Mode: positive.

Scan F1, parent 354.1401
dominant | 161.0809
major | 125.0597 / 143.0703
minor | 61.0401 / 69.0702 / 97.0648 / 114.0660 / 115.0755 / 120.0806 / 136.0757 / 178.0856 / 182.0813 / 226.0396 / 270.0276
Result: Low-mass fragments fit 161.0809 C7H13O4+, 143.0703 C7H11O3+, 136.0757 C8H10NO+, 125.0597 C7H9O2+, 120.0806 C8H10N+, 115.0755 C6H11O2+, 114.0660 C4H8N3O+, 97.0648 C6H9O+, 69.0702 C5H9+. Tentative formulas, best first: C14H20N5O6+ (76% of fragment height). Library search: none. Retention 57 s.

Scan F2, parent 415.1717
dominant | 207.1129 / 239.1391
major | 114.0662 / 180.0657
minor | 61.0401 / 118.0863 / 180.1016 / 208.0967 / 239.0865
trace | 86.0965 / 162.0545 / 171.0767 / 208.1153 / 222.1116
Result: Mass differences fit C6H8O6 to 239.1391. Low-mass fragments fit 118.0863 C5H12NO2+, 114.0662 C4H8N3O+. Tentative formulas, best first: C19H23N6O5+ (89% of fragment height). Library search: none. Retention 59 s.

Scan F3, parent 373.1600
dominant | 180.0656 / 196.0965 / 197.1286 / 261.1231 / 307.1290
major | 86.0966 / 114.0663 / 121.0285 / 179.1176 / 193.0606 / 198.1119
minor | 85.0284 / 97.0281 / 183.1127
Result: Mass differences fit C6H8O6 to 197.1286. Low-mass fragments fit 114.0663 C4H8N3O+, 97.0281 C5H5O2+, 86.0966 C5H12N+, 85.0284 C4H5O2+. Possible markers: 86.0966 (leucine or isoleucine immonium). Formula: undetermined. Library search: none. Retention 60 s.

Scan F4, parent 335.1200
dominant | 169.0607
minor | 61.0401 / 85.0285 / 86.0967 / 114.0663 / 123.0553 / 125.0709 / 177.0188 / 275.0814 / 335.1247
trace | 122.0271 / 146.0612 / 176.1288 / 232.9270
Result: Low-mass fragments fit 169.0607 C7H9N2O3+, 125.0709 C6H9N2O+, 123.0553 C6H7N2O+, 114.0663 C4H8N3O+, 86.0967 C5H12N+, 85.0285 C4H5O2+. Formula: undetermined. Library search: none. Retention 61 s.

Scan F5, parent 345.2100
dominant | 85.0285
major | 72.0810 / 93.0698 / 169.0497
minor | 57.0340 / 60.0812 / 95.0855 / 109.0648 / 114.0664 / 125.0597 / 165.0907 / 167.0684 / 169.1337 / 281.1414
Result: Low-mass fragments fit 125.0597 C7H9O2+, 114.0664 C4H8N3O+, 109.0648 C7H9O+, 95.0855 C7H11+, 93.0698 C7H9+, 85.0285 C4H5O2+, 72.0810 C4H10N+, 60.0812 C3H10N+, 57.0340 C3H5O+. Possible markers: 85.0285 (the acylcarnitine marker). Formula: undetermined. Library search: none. Retention 61 s.

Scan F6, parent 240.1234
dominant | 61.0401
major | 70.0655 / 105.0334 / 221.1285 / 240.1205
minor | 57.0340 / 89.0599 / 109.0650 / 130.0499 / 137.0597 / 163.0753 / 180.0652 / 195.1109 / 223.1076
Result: Likely formula C12H17NO4 ([M+H]+, ion C12H18NO4+). A better scan would help confirm this. Retention 62 s.
Fragment ions: 57.0340 = C3H5O+ | 70.0655 = C4H8N+ | 89.0599 = C4H9O2+ | 105.0334 = C7H5O+ | 109.0650 = C7H9O+ | 130.0499 = C5H8NO3+ | 137.0597 = C8H9O2+ | 163.0753 = C10H11O2+ (C2H7NO2 lost) | 180.0652 = C9H10NO3+ (C3H8O lost) | 240.1205 = C12H18NO4+ precursor

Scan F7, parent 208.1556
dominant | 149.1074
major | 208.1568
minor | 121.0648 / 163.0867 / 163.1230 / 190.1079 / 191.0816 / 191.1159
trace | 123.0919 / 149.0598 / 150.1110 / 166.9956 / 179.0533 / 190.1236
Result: Ion formula probably C10H18N5+. Retention 62 s.
Fragment ions: 149.1074 = C9H13N2+ (CH5N3 lost) | 208.1568 = C10H18N5+ precursor

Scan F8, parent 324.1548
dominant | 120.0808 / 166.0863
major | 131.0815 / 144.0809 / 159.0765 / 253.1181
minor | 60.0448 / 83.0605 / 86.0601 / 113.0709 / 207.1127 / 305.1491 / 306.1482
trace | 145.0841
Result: Likely Ala-Ser-Phe, CC(N)C(=O)NC(CO)C(=O)NC(Cc1ccccc1)C(=O)O or a close isomer (C15H21N3O5, [M+H]+). Class: Polypeptides. Retention 64 s.
Fragment ions: 60.0448 = C2H6NO+ | 83.0605 = C4H7N2+ | 86.0601 = C4H8NO+ | 113.0709 = C5H9N2O+ | 120.0808 = C8H10N+ | 131.0815 = C5H11N2O2+ | 144.0809 = C10H10N+ | 159.0765 = C6H11N2O3+ | 166.0863 = C9H12NO2+ | 207.1127 = C11H15N2O2+ | 253.1181 = C12H17N2O4+ (C3H5NO lost)
Chance of each structure for C15H21N3O5 [M+H]+: Ala-Ser-Phe, CC(N)C(=O)NC(CO)C(=O)NC(Cc1ccccc1)C(=O)O 0.76 | none of these 0.24

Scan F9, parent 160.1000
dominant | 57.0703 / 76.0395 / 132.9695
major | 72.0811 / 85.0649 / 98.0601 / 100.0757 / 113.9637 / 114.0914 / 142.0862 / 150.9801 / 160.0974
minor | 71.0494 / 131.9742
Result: Formula: undetermined. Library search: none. Retention 64 s.

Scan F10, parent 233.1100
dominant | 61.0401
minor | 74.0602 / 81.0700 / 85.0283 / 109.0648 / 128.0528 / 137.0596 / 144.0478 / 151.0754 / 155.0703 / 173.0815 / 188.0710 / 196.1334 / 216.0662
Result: Low-mass fragments fit 81.0700 C6H9+, 74.0602 C3H8NO+. Formula: undetermined. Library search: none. Retention 65 s.

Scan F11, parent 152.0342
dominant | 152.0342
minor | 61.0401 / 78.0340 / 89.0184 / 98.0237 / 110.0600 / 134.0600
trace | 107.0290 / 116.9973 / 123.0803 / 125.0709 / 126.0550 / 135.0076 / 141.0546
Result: Ion formula probably C7H6NO3+. This ion alone may not settle the call. Retention 65 s.

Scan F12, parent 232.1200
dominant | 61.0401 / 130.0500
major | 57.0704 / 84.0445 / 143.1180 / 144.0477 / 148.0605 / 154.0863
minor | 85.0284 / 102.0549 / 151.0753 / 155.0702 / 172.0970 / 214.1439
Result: Low-mass fragments fit 172.0970 C8H14NO3+, 154.0863 C8H12NO2+, 143.1180 C7H15N2O+, 130.0500 C5H8NO3+, 84.0445 C4H6NO+, 57.0704 C4H9+. Possible markers: 84.0445 (glutamate or glutamine fragment). Formula: undetermined. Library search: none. Retention 67 s.

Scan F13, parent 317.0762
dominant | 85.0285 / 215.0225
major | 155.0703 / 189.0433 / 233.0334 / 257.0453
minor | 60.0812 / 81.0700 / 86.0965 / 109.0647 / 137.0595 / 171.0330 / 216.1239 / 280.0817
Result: Low-mass fragments fit 155.0703 C8H11O3+, 109.0647 C7H9O+, 86.0965 C5H12N+, 85.0285 C4H5O2+, 81.0700 C6H9+, 60.0812 C3H10N+. Possible markers: 86.0965 (leucine or isoleucine immonium), 85.0285 (the acylcarnitine marker). Formula: undetermined. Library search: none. Retention 69 s.

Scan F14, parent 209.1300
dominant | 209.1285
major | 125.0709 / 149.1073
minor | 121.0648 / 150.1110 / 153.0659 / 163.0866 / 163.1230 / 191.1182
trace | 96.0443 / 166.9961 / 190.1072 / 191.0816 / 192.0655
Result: Low-mass fragments fit 163.1230 C10H15N2+, 153.0659 C7H9N2O2+, 149.1073 C9H13N2+, 125.0709 C6H9N2O+, 121.0648 C8H9O+, 96.0443 C5H6NO+. Formula: undetermined. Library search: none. Retention 69 s.

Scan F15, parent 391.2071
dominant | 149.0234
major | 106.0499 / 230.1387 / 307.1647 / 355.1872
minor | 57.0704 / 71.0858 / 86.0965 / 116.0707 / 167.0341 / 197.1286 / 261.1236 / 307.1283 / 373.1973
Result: Ion formula probably C17H31N2O8+. Retention 69 s.
Fragment ions: 57.0704 = C4H9+ | 71.0858 = C5H11+ | 86.0965 = C5H12N+ | 106.0499 = C3H8NO3+ | 116.0707 = C5H10NO2+ | 149.0234 = C8H5O3+ | 167.0341 = C8H7O4+ | 197.1286 = C10H17N2O2+ | 230.1387 = C11H20NO4+ | 261.1236 = C14H17N2O3+ | 307.1283 = C15H19N2O5+ (C2H12O3 lost) | 307.1647 = C16H23N2O4+ (CH8O4 lost) | 355.1872 = C17H27N2O6+ (2 H2O lost) | 373.1973 = C17H29N2O7+ (H2O lost)

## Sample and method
Organism: Homo sapiens
MS platform: Q Exactive
Preparation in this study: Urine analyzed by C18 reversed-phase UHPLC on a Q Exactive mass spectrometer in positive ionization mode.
Clinical group: type 1 diabetes
Method: C18 RP-UHPLC positive mode, Q Exactive
Material: urine
Project: SEED Grants - - Urine
